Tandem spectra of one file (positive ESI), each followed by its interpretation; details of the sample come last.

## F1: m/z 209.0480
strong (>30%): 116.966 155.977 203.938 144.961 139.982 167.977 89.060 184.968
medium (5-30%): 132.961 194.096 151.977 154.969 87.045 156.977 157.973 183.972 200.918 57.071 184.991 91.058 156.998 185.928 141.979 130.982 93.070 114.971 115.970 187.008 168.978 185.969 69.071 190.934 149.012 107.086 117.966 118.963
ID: Fragments with one fitting formula: 93.070 C7H9+, 89.060 C4H9O2+, 87.045 C4H7O2+. No confident formula. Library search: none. Eluted at 2.2 min.

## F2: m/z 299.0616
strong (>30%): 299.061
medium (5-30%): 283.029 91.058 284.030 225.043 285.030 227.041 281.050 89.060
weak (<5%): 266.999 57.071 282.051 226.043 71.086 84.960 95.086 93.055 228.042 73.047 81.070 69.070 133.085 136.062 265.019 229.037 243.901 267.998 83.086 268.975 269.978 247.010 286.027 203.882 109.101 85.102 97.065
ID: Fragments with one fitting formula: 95.086 C7H11+, 93.055 C3H9O3+, 89.060 C4H9O2+, 81.070 C6H9+, 71.086 C5H11+, 57.071 C4H9+. No confident formula. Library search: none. Eluted at 2.2 min.

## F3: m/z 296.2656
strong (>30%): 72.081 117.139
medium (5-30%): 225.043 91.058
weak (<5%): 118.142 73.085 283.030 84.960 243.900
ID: Fragments with one fitting formula: 117.139 C6H17N2+, 72.081 C4H10N+. No confident formula. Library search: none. Eluted at 2.3 min.

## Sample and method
Organism: Theonella swinhoei
Acquired on: Q Exactive
Preparation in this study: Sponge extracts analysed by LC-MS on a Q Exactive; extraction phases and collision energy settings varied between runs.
Project: Theonella swinhoei (white chemotype)
